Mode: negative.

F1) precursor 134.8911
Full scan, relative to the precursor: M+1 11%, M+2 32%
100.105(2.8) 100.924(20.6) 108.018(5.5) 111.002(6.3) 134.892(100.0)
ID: Likely inorganic or metal-containing ion. A better scan would help confirm this. Estimated probability 0.78. tR 1182 s. Energy setting: 8.

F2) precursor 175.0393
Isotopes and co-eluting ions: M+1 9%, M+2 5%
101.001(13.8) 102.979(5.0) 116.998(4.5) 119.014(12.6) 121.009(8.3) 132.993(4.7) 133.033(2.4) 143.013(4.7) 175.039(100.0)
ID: Probably not a sample metabolite as such: calcium adduct ion, CaC4H11N2O3-. Estimated probability 0.82. tR 1249 s. Energy setting: 12.

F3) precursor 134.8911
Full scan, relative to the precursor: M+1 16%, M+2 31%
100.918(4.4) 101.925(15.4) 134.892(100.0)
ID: Likely inorganic or metal-containing ion. A better scan would help confirm this. Estimated probability 0.78. tR 1162 s. Energy setting: 8.

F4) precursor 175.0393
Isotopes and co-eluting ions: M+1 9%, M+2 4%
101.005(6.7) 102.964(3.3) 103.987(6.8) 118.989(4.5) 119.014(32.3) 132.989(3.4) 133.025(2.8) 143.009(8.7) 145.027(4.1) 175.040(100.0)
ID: Probably not a sample metabolite as such: calcium adduct ion, CaC4H11N2O3-. Estimated probability 0.82. tR 1269 s. Energy setting: 12.

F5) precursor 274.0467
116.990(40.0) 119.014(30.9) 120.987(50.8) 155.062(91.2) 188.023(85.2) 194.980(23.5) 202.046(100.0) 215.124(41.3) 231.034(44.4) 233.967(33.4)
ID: Formula candidates: C10H13NO6P- (42% of fragment height). If right, neutral C10H14NO6P, [M-H]-. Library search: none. tR 1180 s. Energy setting: 19.

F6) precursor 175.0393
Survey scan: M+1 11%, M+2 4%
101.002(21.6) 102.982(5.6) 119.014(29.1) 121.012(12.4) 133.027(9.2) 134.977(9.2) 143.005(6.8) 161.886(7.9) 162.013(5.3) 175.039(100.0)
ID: Best ion formula, uncertain: C10H7O3-. A better scan would help confirm this. tR 1206 s. Energy setting: 12.

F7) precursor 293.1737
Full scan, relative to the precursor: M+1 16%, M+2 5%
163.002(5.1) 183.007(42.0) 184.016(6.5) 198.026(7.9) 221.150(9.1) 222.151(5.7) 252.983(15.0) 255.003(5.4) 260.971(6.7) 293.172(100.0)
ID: Best ion formula, uncertain: C17H25O4-. tR 1277 s. Energy setting: 21.

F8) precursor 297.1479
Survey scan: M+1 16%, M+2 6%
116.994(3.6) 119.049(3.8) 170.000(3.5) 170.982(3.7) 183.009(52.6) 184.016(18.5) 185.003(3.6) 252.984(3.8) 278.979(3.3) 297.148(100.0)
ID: Best ion formula, uncertain: C19H21O3-. tR 1271 s. Energy setting: 21.

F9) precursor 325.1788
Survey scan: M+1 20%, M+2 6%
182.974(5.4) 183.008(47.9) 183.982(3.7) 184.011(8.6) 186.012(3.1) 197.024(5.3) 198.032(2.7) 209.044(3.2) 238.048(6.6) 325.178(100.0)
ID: Best ion formula, uncertain: C21H25O3-. tR 1255 s. Energy setting: 24.

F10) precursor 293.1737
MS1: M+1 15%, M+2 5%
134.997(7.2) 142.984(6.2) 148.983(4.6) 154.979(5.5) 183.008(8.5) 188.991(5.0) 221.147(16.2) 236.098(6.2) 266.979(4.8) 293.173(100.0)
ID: Best ion formula, uncertain: C17H25O4-. tR 1266 s. Energy setting: 21.

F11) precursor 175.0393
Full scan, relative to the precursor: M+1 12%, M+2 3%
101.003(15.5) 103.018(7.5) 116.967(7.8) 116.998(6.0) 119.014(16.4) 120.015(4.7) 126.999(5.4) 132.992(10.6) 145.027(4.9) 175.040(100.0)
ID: Probably not a sample metabolite as such: calcium adduct ion, CaC4H11N2O3-. A better scan would help confirm this. Estimated probability 0.80. tR 1292 s. Energy setting: 12.

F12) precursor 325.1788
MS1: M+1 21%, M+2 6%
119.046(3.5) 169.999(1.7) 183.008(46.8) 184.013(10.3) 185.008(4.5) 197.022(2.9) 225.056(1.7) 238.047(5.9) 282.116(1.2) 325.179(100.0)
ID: Formula candidates: C21H25O3- (31% of fragment height). If right, neutral C21H26O3, [M-H]-. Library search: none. tR 1276 s. Energy setting: 24.

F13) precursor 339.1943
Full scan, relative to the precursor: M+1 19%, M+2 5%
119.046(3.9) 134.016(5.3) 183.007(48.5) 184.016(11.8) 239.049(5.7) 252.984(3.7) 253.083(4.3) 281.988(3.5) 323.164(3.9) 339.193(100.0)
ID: Best ion formula, uncertain: C22H27O3-. Estimated probability 0.81. tR 1205 s. Energy setting: 25.

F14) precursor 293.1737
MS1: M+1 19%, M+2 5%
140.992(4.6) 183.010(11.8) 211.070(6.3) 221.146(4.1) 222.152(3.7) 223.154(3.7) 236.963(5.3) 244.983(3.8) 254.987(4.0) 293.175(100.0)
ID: Best ion formula, uncertain: C17H25O4-. tR 1256 s. Energy setting: 21.

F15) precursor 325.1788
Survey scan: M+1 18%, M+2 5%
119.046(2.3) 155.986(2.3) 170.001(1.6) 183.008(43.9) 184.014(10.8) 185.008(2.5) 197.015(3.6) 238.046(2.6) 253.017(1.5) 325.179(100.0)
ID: Formula candidates: C21H25O3- (34% of fragment height). If right, neutral C21H26O3, [M-H]-. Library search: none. tR 1287 s. Energy setting: 24.

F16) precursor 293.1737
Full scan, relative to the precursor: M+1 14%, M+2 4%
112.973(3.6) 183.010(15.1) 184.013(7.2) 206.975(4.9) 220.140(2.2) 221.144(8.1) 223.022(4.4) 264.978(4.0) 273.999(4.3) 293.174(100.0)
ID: Best ion formula, uncertain: C17H25O4-. A better scan would help confirm this. tR 1300 s. Energy setting: 21.

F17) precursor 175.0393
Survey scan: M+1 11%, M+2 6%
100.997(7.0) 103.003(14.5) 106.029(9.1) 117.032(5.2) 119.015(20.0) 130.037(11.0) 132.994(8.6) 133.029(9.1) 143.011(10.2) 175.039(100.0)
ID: Mass differences fit C2H2O to 133.029. Best ion formula, uncertain: C10H7O3-. tR 1217 s. Energy setting: 12.

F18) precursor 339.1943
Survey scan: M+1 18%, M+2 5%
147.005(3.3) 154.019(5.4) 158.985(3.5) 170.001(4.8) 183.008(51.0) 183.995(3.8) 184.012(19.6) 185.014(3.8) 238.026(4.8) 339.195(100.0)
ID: Best ion formula, uncertain: C22H27O3-. Estimated probability 0.57. tR 1228 s. Energy setting: 25.

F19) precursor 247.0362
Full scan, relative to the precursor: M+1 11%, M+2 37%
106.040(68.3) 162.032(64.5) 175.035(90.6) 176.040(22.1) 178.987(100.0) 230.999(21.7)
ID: Best ion formula, uncertain: C8H11N2O5S-. A better scan would help confirm this. Some main peaks are unassigned, so the spectrum may be mixed. tR 1204 s. Energy setting: 17.3.

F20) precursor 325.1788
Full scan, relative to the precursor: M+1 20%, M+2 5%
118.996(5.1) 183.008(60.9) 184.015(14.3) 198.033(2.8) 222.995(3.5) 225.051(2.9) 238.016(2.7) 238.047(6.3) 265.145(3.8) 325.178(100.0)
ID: Best ion formula, uncertain: C21H25O3-. Estimated probability 0.54. tR 1265 s. Energy setting: 24.

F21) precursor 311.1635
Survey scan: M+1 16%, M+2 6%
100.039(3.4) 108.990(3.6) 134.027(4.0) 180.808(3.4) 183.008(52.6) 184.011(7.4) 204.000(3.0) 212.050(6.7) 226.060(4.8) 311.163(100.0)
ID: Best ion formula, uncertain: C20H23O3-. Estimated probability 0.70. tR 1175 s. Energy setting: 22.

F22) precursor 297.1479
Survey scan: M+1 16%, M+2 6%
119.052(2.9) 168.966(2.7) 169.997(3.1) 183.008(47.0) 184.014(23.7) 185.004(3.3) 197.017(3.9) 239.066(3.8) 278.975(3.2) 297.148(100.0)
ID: Formula candidates: C19H21O3- (30% of fragment height). If right, neutral C19H22O3, [M-H]-. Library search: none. tR 1300 s. Energy setting: 21.

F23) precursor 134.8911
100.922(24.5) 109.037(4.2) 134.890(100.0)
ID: Likely inorganic or metal-containing ion. A better scan would help confirm this. Estimated probability 0.78. tR 1203 s. Energy setting: 8.

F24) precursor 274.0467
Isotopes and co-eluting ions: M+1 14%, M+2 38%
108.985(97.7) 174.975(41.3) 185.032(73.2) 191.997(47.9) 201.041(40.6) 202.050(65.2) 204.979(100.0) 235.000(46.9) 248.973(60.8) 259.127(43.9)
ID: Best ion formula, uncertain: C11H13ClNO5-. tR 1242 s. Energy setting: 19.

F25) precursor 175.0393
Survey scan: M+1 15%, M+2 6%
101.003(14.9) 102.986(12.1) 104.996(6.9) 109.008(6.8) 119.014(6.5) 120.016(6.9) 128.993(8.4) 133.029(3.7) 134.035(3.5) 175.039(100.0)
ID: Mass differences fit C2H2O to 133.029. Composition C10H7O3-; not identified further. A better scan would help confirm this. tR 1239 s. Energy setting: 12.

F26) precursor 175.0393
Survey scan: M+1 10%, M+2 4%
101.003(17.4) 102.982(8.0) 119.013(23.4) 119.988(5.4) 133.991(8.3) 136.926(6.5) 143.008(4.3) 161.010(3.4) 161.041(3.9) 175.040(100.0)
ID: Probably not a sample metabolite as such: calcium adduct ion, CaC4H11N2O3-. Estimated probability 0.82. tR 1195 s. Energy setting: 12.

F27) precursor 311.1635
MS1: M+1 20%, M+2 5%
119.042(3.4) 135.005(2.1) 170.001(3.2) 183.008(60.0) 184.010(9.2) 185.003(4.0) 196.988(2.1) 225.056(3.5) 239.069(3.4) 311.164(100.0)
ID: Formula candidates: C20H23O3- (29% of fragment height). If right, neutral C20H24O3, [M-H]-. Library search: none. tR 1239 s. Energy setting: 22.

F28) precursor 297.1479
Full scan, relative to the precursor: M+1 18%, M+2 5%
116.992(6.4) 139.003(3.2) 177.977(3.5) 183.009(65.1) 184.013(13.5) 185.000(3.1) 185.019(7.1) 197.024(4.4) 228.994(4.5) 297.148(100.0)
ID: Composition C19H21O3-; not identified further. A better scan would help confirm this. tR 1282 s. Energy setting: 21.

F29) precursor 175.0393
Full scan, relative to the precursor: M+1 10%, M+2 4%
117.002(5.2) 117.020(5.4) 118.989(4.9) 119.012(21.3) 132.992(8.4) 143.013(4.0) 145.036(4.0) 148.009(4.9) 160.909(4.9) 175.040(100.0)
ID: Probably not a sample metabolite as such: calcium adduct ion, CaC4H11N2O3-. A better scan would help confirm this. Estimated probability 0.80. tR 1174 s. Energy setting: 12.

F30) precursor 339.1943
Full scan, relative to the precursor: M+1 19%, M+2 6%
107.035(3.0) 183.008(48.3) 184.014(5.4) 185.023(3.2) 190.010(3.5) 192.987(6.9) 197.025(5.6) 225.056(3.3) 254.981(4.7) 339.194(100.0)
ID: Best ion formula, uncertain: C22H27O3-. Estimated probability 0.76. tR 1238 s. Energy setting: 25.

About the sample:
Organism: Homo sapiens
Acquired on: Agilent 6550 QTOF
Preparation in this study: Chloroform-methanol (2:1) extraction split into aqueous and organic fractions, reconstituted in methanol-water with reserpine internal standard; HILIC and RPLC on Agilent 6550 Q-TOF, positive and negative ionization.
Material: follicular fluid
Method: HILIC negative mode
Run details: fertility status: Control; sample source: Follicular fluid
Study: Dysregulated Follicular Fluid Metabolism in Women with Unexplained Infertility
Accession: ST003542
